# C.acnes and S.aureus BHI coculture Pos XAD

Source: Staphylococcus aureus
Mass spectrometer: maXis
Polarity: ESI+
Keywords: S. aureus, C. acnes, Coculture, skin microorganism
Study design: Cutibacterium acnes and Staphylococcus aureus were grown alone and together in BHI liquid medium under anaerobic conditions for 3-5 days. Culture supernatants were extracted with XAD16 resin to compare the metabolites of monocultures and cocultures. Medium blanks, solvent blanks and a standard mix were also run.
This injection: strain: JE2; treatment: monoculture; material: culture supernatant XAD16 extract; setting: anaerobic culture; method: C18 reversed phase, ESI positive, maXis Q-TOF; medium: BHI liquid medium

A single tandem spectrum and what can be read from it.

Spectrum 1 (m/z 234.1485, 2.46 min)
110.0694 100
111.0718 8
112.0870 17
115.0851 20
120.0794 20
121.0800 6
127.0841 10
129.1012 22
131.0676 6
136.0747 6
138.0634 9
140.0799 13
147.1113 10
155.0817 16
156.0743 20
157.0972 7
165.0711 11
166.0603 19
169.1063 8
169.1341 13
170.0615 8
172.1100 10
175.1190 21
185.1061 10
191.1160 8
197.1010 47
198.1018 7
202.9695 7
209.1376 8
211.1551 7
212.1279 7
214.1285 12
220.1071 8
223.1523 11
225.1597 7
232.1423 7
Tentative composition C14H20NO2+. Much of the strong signal is not assigned to this ion.
